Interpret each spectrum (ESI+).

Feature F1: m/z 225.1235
{"data": [[225.124,1000,"C11H17N2O3+ (precursor)"],[207.111,450],[207.064,155],[184.097,172,"C9H14NO3+"],[179.117,190],[161.107,140,"C10H13N2+"],[161.095,149],[135.044,822,"C8H7O2+"],[133.065,180,"C9H9O+"],[125.071,672,"C6H9N2O+"]]}
Annotation: Ion formula probably C11H17N2O3+. Confidence 0.81. RT = 2.5 min

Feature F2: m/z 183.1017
{"data": [[183.102,1000,"C10H15O3+ (precursor)"],[165.091,333,"C10H13O2+"],[141.055,758,"C7H9O3+"],[139.075,220,"C8H11O2+"],[137.096,153,"C9H13O+"],[131.974,196],[125.060,179,"C7H9O2+"],[123.044,206,"C7H7O2+"],[121.065,207,"C8H9O+"],[113.964,356]]}
Annotation: Ion C10H15O3+, likely [M+H]+ of C10H14O3; structure open. Confidence 0.78. RT = 2.5 min.
Chance of each structure for C10H14O3 [M+H]+: Ramulosin, CC1CC2CCCC(O)=C2C(=O)O1 0.10 | something else 0.90

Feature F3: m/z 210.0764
{"data": [[194.081,150],[171.085,135],[170.117,324],[170.081,1000],[153.055,147,"C8H9O3+"],[152.107,127],[152.071,118,"C8H10NO2+"],[140.034,766,"C6H6NO3+"],[133.076,96],[57.070,162,"C4H9+"]]}
Annotation: Ion formula probably C10H12NO4+. Confidence 0.63. RT = 2.5 min

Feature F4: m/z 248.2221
{"data": [[248.222,202,"C13H30NO3+ (precursor)"],[244.049,33],[231.113,24],[168.102,23],[148.112,35],[106.086,1000,"C4H12NO2+"],[88.076,63,"C4H10NO+"],[86.096,40],[69.070,23],[57.070,72,"C4H9+"]]}
Annotation: Ion C13H30NO3+, likely [M+H]+ of C13H29NO3; structure open. Confidence 0.81. RT = 2.5 min

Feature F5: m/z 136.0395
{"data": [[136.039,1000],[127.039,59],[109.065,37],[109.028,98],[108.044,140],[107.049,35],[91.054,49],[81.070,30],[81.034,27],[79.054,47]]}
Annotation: Composition C7H6NO2+; not identified further. RT = 2.5 min

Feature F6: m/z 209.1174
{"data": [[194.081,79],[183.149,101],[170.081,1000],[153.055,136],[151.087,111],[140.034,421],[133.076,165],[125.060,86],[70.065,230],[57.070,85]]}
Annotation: Losses from the precursor: C4H8 to 153.055. Fragments with one fitting formula: 153.055 C8H9O3+, 151.087 C8H11N2O+, 133.076 C8H9N2+, 125.060 C7H9O2+, 70.065 C4H8N+, 57.070 C4H9+. Often a marker: 70.065 (proline immonium); isomers are possible. No confident formula. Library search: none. RT = 2.6 min

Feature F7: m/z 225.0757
{"data": [[225.075,1000,"C11H13O5+ (precursor)"],[207.065,681,"C11H11O4+"],[189.091,262],[184.097,204],[179.070,333,"C10H11O3+"],[165.102,170],[161.096,258],[147.080,118,"C10H11O+"],[147.044,124,"C9H7O2+"],[135.044,185,"C8H7O2+"]]}
Annotation: Ion C11H13O5+, likely [M+H]+ of C11H12O5; structure open. Confidence 0.80. RT = 2.6 min.
Chance of each structure for C11H12O5 [M+H]+: COc1c(O)ccc2c1C(=O)OC(C)C2O (in silico) 0.11 | something else 0.89

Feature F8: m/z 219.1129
{"data": [[219.113,536,"C12H15N2O2+ (precursor)"],[201.101,236],[191.070,893],[177.103,460,"C10H13N2O+"],[165.091,540,"C10H13O2+"],[160.076,1000,"C10H10NO+"],[159.092,751,"C10H11N2+"],[151.073,300],[139.073,383],[137.096,240,"C9H13O+"]]}
Annotation: Ion C12H15N2O2+, likely [M+H]+ of C12H14N2O2; structure open. Confidence 0.78. RT = 2.6 min

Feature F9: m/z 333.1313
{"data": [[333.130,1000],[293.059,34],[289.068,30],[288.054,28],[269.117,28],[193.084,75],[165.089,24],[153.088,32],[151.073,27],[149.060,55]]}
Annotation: No confident formula. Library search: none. RT = 2.6 min

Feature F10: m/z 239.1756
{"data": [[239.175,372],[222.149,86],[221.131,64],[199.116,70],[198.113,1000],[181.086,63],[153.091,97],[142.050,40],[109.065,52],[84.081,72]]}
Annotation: Fragments with one fitting formula: 109.065 C7H9O+, 84.081 C5H10N+. No confident formula. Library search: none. RT = 2.6 min

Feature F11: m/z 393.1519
{"data": [[393.152,499,"C16H21N6O6+ (precursor)"],[375.141,76,"C16H19N6O5+"],[361.125,78,"C15H17N6O5+"],[301.112,107],[300.109,994,"C14H14N5O3+"],[246.099,73,"C11H12N5O2+"],[240.088,307,"C12H10N5O+"],[230.104,86,"C11H12N5O+"],[216.088,1000,"C10H10N5O+"],[204.088,83,"C9H10N5O+"]]}
Annotation: Tentatively COC(=O)NC(C(=O)OC)C(O)Cc1c(C)nc2n(C)c3nc[nH]c3c(=O)n12 (C16H20N6O6, [M+H]+). Likely class: Carboxylic acids and derivatives. Confidence 0.67. RT = 2.6 min.
Chance of each structure for C16H20N6O6 [M+H]+: COC(=O)NC(C(=O)OC)C(O)Cc1c(C)nc2n(C)c3nc[nH]c3c(=O)n12 0.67 | COC(=O)NC(CC(O)c1c(C)nc2n(C)c3nc[nH]c3c(=O)n12)C(=O)OC (in silico) 0.03 | something else 0.30

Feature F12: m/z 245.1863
{"data": [[245.186,82,"C12H25N2O3+ (precursor)"],[228.068,105],[205.084,53],[200.092,24],[200.073,97],[186.058,244],[132.102,42,"C6H14NO2+"],[128.107,64,"C7H14NO+"],[87.100,23],[86.096,1000,"C5H12N+"]]}
Annotation: [M+H]+ of C12H24N2O3; probably Leucylleucine, CC(C)CC(N)C(=O)NC(CC(C)C)C(=O)O or a near isomer. Likely class: Carboxylic acids and derivatives. Confidence 0.73. RT = 2.6 min.
Chance of each structure for C12H24N2O3 [M+H]+: Leucylleucine, CC(C)CC(N)C(=O)NC(CC(C)C)C(=O)O 0.06 | Isoleucylisoleucine, CCC(C)C(N)C(=O)NC(C(=O)O)C(C)CC 0.04 | H-Leu-Ile-OH, CCC(C)C(NC(=O)C(N)CC(C)C)C(=O)O 0.03 | something else 0.87

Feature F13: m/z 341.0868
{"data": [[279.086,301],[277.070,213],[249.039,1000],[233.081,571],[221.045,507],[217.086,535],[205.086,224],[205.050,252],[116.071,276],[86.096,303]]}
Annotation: Losses from the precursor: CH2O2 + H2O to 277.070. Fragments with one fitting formula: 116.071 C5H10NO2+, 86.096 C5H12N+. Often a marker: 86.096 (leucine or isoleucine immonium); isomers are possible. No confident formula. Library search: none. RT = 2.6 min

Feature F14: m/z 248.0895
{"data": [[248.089,1000,"C11H15NNaO4+ (precursor)"],[231.115,55],[230.080,39],[208.095,22],[207.099,22],[202.086,23],[188.071,21,"C11H10NO2+"],[121.101,20,"C9H13+"],[106.086,173,"C4H12NO2+"],[86.097,21,"C5H12N+"]]}
Annotation: Ion C11H15NNaO4+, likely [M+Na]+ of C11H15NO4; structure open. Confidence 0.82. RT = 2.7 min

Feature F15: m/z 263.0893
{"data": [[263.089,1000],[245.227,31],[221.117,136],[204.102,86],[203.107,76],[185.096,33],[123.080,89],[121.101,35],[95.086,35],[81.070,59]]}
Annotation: Fragments with one fitting formula: 123.080 C8H11O+, 121.101 C9H13+, 95.086 C7H11+, 81.070 C6H9+. No confident formula. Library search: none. RT = 2.7 min

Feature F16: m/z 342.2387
{"data": [[319.105,62],[301.096,79],[227.175,264,"C12H23N2O2+"],[209.129,85,"C11H17N2O2+"],[199.181,565,"C11H23N2O+"],[198.112,52,"C10H16NO3+"],[130.050,52,"C5H8NO3+"],[116.071,1000,"C5H10NO2+"],[86.096,972,"C5H12N+"],[70.065,121,"C4H8N+"]]}
Annotation: [M+H]+ of C17H31N3O4; a weak lead is Ile-Ile-Pro, CCC(C)C(N)C(=O)NC(C(=O)N1CCCC1C(=O)O)C(C)CC or something close to it. Likely class: Carboxylic acids and derivatives. Confidence 0.52. RT = 2.7 min.
Chance of each structure for C17H31N3O4 [M+H]+: Ile-Ile-Pro, CCC(C)C(N)C(=O)NC(C(=O)N1CCCC1C(=O)O)C(C)CC 0.25 | Ile-Leu-Pro, CCC(C)C(N)C(=O)NC(CC(C)C)C(=O)N1CCCC1C(=O)O 0.08 | Leu-Ile-Pro, CCC(C)C(NC(=O)C(N)CC(C)C)C(=O)N1CCCC1C(=O)O 0.05 | Leu-Leu-Pro, CC(C)CC(N)C(=O)NC(CC(C)C)C(=O)N1CCCC1C(=O)O 0.05 | something else 0.57

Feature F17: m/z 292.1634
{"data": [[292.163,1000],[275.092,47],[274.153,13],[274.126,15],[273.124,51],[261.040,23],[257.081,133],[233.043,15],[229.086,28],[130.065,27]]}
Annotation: Ion formula probably C13H23N3NaO3+. This ion alone may not settle the call. RT = 2.7 min

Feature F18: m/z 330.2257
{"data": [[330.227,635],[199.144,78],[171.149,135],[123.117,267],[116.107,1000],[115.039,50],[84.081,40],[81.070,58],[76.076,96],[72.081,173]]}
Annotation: Fragments with one fitting formula: 171.149 C9H19N2O+, 123.117 C9H15+, 116.107 C6H14NO+, 115.039 C5H7O3+, 81.070 C6H9+, 76.076 C3H10NO+, 72.081 C4H10N+. No confident formula. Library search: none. RT = 2.7 min

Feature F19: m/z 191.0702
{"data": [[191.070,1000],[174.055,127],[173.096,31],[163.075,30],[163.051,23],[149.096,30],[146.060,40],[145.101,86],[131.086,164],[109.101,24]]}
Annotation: Losses from the precursor: CO to 163.075. Fragments with one fitting formula: 131.086 C10H11+. No confident formula. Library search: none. RT = 2.7 min

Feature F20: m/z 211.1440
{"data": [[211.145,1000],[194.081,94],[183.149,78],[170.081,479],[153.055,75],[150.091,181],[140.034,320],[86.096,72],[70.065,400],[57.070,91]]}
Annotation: Ion C11H19N2O2+, likely [M+H]+ of C11H18N2O2; structure open. RT = 2.7 min

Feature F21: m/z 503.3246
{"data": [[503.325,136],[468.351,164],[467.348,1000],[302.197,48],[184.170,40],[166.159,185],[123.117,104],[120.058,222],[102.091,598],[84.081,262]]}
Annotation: Losses from the precursor: HCl to 467.348. Fragments with one fitting formula: 166.159 C11H20N+, 123.117 C9H15+, 102.091 C5H12NO+, 84.081 C5H10N+. Often a marker: 84.081 (lysine or pipecolate immonium); isomers are possible. No confident formula. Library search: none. RT = 2.7 min

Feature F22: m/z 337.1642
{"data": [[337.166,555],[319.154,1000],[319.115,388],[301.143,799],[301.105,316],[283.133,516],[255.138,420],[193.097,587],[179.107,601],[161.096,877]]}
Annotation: Losses from the precursor: H2O to 319.154, 2 H2O to 301.143, 3 H2O to 283.133. No confident formula. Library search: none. RT = 2.7 min

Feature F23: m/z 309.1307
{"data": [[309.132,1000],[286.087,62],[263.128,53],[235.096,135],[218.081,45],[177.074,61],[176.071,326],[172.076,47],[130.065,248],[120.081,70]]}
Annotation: Fragments with one fitting formula: 130.065 C9H8N+, 120.081 C8H10N+. Often a marker: 130.065 (indole methylene), 120.081 (phenylalanine immonium); isomers are possible. No confident formula. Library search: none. RT = 2.8 min

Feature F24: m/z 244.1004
{"data": [[244.099,1000,"C11H18NO3S+ (precursor)"],[227.098,87,"C11H17NO2S+•"],[226.089,163,"C11H16NO2S+"],[226.053,83],[207.102,80],[198.092,166],[181.110,392,"C10H15NO2+•"],[135.104,99,"C9H13N+•"],[95.073,276],[86.096,211,"C5H12N+"]]}
Annotation: Ion formula probably C11H18NO3S+. Confidence 0.61. RT = 2.8 min

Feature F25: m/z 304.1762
{"data": [[282.065,47],[274.999,63],[260.089,82],[254.070,56],[201.103,46],[199.054,122],[165.066,42],[159.092,38],[113.060,1000,"C6H9O2+"],[102.091,40]]}
Annotation: Tentatively C=C(C)C(=O)OCCOCCOCCOC(=O)C(=C)C (C14H22O6, [M+NH4]+). This scan alone may not settle the call. Confidence 0.67. RT = 2.8 min.
Chance of each structure for C14H22O6 [M+NH4]+: C=C(C)C(=O)OCCOCCOCCOC(=O)C(=C)C 0.67 | something else 0.33

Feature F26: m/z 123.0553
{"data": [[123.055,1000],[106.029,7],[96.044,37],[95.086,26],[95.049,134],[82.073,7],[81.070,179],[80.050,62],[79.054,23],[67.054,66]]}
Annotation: Composition C6H7N2O+; not identified further. RT = 2.8 min

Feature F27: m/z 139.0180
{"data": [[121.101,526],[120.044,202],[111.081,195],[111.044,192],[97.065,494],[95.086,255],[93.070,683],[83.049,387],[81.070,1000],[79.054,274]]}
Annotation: No confident formula. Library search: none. RT = 2.8 min

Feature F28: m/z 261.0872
{"data": [[205.086,133,"C12H13O3+"],[202.108,369],[202.050,308,"C11H8NO3+"],[177.091,147,"C11H13O2+"],[175.087,135,"C10H11N2O+"],[174.004,171],[173.071,333,"C10H9N2O+"],[158.060,1000,"C10H8NO+"],[146.060,154,"C9H8NO+"],[123.117,153]]}
Annotation: Ion C13H13N2O4+, likely [M+H]+ of C13H12N2O4; structure open. Confidence 0.83. RT = 2.8 min

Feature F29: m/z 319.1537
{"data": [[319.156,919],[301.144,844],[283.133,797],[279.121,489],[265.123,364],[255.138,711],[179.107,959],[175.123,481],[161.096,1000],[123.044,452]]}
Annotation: Losses from the precursor: H2O to 301.144, 2 H2O to 283.133, 3 H2O to 265.123, CH2O2 + H2O to 255.138. Fragments with one fitting formula: 123.044 C7H7O2+. No confident formula. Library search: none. RT = 2.8 min

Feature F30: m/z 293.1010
{"data": [[275.091,351,"C15H15O5+"],[265.039,98],[257.081,1000,"C15H13O4+"],[247.060,133,"C13H11O5+"],[235.060,493,"C12H11O5+"],[229.086,204,"C14H13O3+"],[181.958,132],[161.060,101,"C10H9O2+"],[151.039,167,"C8H7O3+"],[94.065,466]]}
Annotation: [M+H]+ of C15H16O6; probably Altenuene, COc1cc(O)c2c(c1)C1=CC(O)C(O)CC1(C)OC2=O or a near isomer. Confidence 0.74. RT = 2.8 min.
Chance of each structure for C15H16O6 [M+H]+: Altenuene, COc1cc(O)c2c(c1)C1=CC(O)C(O)CC1(C)OC2=O 0.47 | something else 0.53

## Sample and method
Sample origin: Alternaria
Mass spectrometer: Q Exactive
Material: fungal culture extract
Method: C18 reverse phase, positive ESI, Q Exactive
Extract: ethyl acetate
Time: 3 weeks
Title: Chemical and Genetic Fungal Diversity
Accession: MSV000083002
